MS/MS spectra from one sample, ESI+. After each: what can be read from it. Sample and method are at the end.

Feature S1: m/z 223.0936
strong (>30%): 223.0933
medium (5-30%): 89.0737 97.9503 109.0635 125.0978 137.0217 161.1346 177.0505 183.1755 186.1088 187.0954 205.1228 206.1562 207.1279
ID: Precursor loses C2H6O to 177.0505. Ion formula probably C10H16NaO4+. A better scan would help confirm this. Elutes at 1.8 min.

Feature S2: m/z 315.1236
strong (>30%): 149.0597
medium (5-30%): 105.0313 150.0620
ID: Likely Diethylene glycol dibenzoate, O=C(OCCOCCOC(=O)c1ccccc1)c1ccccc1 (C18H18O5, [M+H]+). A better scan would help confirm this. Elutes at 1.5 min.
Chance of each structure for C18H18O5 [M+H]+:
- 0.80 Diethylene glycol dibenzoate, O=C(OCCOCCOC(=O)c1ccccc1)c1ccccc1
- 0.20 not listed

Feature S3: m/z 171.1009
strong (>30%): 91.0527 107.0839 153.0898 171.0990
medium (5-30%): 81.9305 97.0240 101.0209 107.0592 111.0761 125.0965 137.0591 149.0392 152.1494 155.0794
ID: Precursor loses H2O to 153.0898, CH2O2 + H2O to 107.0839. Small ions: 125.0965 C8H13O+. No formula scored well. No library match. Elutes at 1.9 min.

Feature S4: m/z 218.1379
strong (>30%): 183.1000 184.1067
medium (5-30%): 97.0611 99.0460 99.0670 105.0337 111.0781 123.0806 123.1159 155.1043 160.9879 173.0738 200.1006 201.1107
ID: Precursor loses NH3 to 201.1107, H2O + NH3 to 183.1000. Assigned ions: 201.1107 C10H17O4+, 183.1000 C10H15O3+, 105.0337 C7H5O+. Ion formula probably C10H20NO4+. Much of the strong signal is not assigned to this ion. Elutes at 1.8 min.

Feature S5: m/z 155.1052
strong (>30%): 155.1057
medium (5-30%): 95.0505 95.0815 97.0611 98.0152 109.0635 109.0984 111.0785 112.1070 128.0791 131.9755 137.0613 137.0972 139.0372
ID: Precursor loses CH2O2 to 109.0984, C2H6O to 109.0635. No formula scored well. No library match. Elutes at 1.9 min.

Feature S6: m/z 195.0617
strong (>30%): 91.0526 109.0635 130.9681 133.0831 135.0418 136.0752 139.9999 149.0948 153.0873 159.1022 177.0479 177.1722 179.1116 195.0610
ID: No formula scored well. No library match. Elutes at 1.9 min.

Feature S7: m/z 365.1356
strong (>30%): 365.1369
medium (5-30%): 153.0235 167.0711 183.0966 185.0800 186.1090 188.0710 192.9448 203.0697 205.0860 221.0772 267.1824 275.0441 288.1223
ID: The ion is C20H22NaO5+. This ion alone may not settle the call. Elutes at 1.4 min.

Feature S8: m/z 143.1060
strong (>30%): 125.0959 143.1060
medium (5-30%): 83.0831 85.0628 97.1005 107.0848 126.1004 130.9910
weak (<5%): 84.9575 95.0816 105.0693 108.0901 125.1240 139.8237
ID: Precursor loses H2O to 125.0959, 2 H2O to 107.0848, CH2O2 to 97.1005. Ion C8H15O2+, likely [M+H]+ of C8H14O2; structure open. Class: Lactones. A better scan would help confirm this. Elutes at 1.4 min.
Chance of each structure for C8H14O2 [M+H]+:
- 0.31 CCCC1CCCC(=O)O1
- 0.10 gamma-Octanolactone, CCCCC1CCC(=O)O1
- 0.59 not listed

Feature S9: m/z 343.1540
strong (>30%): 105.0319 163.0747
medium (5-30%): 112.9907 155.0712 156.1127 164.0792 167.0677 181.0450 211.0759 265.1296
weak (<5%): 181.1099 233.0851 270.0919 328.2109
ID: Likely Di(propylene glycol) dibenzoate, CC(COCC(C)OC(=O)c1ccccc1)OC(=O)c1ccccc1 or a close isomer (C20H22O5, [M+H]+). Elutes at 2.0 min.
Chance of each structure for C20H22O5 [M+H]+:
- 0.43 Di(propylene glycol) dibenzoate, CC(COCC(C)OC(=O)c1ccccc1)OC(=O)c1ccccc1
- 0.07 2-(2-benzoyloxypropoxy)propyl benzoate, CC(COC(=O)c1ccccc1)OCC(C)OC(=O)c1ccccc1
- 0.05 3-(3-benzoyloxypropoxy)propyl benzoate, O=C(OCCCOCCCOC(=O)c1ccccc1)c1ccccc1
- 0.45 not listed

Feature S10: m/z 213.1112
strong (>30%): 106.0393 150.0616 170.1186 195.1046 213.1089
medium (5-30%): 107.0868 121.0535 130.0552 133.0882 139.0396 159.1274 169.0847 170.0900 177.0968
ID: Ion formula probably C11H17O4+. A better scan would help confirm this. Much of the strong signal is not assigned to this ion. Elutes at 1.9 min.

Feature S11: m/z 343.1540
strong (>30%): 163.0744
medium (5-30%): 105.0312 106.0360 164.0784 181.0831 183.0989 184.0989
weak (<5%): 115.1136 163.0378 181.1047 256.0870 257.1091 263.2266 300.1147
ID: Likely Di(propylene glycol) dibenzoate, CC(COCC(C)OC(=O)c1ccccc1)OC(=O)c1ccccc1 or a close isomer (C20H22O5, [M+H]+). A better scan would help confirm this. Elutes at 1.4 min.
Chance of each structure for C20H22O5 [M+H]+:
- 0.38 Di(propylene glycol) dibenzoate, CC(COCC(C)OC(=O)c1ccccc1)OC(=O)c1ccccc1
- 0.06 2-(2-benzoyloxypropoxy)propyl benzoate, CC(COC(=O)c1ccccc1)OCC(C)OC(=O)c1ccccc1
- 0.04 3-(3-benzoyloxypropoxy)propyl benzoate, O=C(OCCCOCCCOC(=O)c1ccccc1)c1ccccc1
- 0.52 not listed

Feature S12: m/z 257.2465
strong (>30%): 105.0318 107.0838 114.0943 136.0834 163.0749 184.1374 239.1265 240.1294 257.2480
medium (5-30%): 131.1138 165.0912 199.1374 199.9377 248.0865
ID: Ion formula probably C16H33O2+. A better scan would help confirm this. Much of the strong signal is not assigned to this ion. Elutes at 1.3 min.

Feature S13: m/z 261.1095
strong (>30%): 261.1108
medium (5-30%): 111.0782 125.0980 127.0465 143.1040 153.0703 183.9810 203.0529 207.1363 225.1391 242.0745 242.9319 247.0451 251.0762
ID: No formula scored well. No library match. Elutes at 1.5 min.

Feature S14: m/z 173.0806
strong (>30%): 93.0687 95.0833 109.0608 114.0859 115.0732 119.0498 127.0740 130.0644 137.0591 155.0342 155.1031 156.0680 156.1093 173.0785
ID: Precursor loses 2 H2O to 137.0591, CH2O2 to 127.0740. Small ions: 130.0644 C9H8N+, 93.0687 C7H9+. No formula scored well. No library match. Elutes at 1.8 min.

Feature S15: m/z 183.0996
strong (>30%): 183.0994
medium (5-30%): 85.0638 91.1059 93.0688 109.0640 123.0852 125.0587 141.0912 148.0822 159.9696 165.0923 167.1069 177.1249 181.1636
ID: Ion formula probably C6H11N6O+. A better scan would help confirm this. Elutes at 1.3 min.

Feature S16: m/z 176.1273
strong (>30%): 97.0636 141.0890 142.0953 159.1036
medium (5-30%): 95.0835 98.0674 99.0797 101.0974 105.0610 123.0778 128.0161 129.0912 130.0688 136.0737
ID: Precursor loses H2O + NH3 to 141.0890. The ion is C8H18NO3+. A better scan would help confirm this. Elutes at 1.6 min.

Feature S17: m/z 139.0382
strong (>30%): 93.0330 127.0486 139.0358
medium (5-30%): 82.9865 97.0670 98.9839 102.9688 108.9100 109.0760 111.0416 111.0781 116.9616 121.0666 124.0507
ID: Precursor loses CO to 111.0416, CH2O2 to 93.0330. No formula scored well. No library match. Elutes at 1.5 min.

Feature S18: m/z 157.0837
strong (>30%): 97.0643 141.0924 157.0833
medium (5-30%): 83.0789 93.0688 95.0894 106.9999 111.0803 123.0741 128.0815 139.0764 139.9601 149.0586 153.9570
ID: Ion formula probably C6H14NaO3+. A better scan would help confirm this. Elutes at 1.4 min.

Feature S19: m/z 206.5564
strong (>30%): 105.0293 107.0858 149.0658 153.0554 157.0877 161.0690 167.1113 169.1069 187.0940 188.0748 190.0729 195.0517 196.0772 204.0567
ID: No formula scored well. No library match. Elutes at 1.7 min.

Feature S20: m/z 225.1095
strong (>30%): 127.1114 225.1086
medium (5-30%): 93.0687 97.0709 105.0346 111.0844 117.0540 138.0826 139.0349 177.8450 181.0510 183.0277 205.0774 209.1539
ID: Ion formula probably C10H18NaO4+. This spectrum alone may not be enough to confirm it. Elutes at 1.5 min.

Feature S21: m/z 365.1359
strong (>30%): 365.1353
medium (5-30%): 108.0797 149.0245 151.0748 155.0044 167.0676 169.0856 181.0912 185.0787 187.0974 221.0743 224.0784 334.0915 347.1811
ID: The ion is C20H22NaO5+. This ion alone may not settle the call. Elutes at 1.9 min.

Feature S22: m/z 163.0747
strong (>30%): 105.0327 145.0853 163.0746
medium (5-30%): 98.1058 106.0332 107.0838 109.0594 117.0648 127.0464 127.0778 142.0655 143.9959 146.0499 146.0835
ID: The ion is C10H11O2+. A better scan would help confirm this. Much of the strong signal is not assigned to this ion. Elutes at 1.5 min.

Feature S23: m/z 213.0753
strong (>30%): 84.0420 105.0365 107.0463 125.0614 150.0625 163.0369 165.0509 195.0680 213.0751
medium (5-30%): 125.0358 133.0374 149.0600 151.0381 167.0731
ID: Peaks explained: 151.0381 C8H7O3+, 149.0600 C9H9O2+. Ion formula probably C10H13O5+. Much of the strong signal is not assigned to this ion. Elutes at 1.3 min.

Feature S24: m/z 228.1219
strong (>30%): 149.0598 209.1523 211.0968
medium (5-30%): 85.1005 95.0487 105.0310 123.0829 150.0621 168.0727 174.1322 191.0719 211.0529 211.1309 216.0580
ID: The ion is C11H18NO4+. A better scan would help confirm this. Much of the strong signal is not assigned to this ion. Elutes at 1.8 min.

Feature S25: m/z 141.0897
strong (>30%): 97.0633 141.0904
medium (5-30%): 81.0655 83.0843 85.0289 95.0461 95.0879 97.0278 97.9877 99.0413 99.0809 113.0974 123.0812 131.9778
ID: Precursor loses C3H6 to 99.0413. Small ions: 99.0809 C6H11O+, 85.0289 C4H5O2+, 83.0843 C6H11+. No formula scored well. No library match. Elutes at 1.7 min.

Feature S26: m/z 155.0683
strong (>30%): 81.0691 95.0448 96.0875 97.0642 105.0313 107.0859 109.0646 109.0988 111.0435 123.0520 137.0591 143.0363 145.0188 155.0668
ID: Assigned ions: 97.0642 C6H9O+, 81.0691 C6H9+. Ion formula probably C6H12NaO3+. Elutes at 1.9 min.

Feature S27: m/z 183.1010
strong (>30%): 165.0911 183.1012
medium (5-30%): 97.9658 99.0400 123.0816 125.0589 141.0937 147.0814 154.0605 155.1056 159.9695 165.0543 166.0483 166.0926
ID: Precursor loses CO to 155.1056. Fragments: 165.0911 C10H13O2+, 155.1056 C9H15O2+, 125.0589 C7H9O2+. Ion formula probably C10H15O3+. Elutes at 1.9 min.

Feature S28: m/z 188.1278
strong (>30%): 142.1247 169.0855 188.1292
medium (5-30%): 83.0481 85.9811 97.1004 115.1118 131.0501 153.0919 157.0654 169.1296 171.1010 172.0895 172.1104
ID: Precursor loses NH3 to 171.1010. Small ions: 115.1118 C7H15O+, 97.1004 C7H13+. No formula scored well. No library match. Elutes at 1.9 min.

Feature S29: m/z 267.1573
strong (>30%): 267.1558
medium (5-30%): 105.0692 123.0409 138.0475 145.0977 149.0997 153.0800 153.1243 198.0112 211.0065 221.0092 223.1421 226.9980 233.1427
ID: Small ions: 105.0692 C8H9+. No formula scored well. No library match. Elutes at 1.7 min.

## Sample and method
Organism or sample type: Homo sapiens
Mass spectrometer: maXis
Preparation in this study: Swab samples analyzed by LC-MS on a C18 column in positive mode, maXis instrument.
Material: skin swab, hand
Method: C18 column, positive mode, maXis
Data set: Surferbiome London
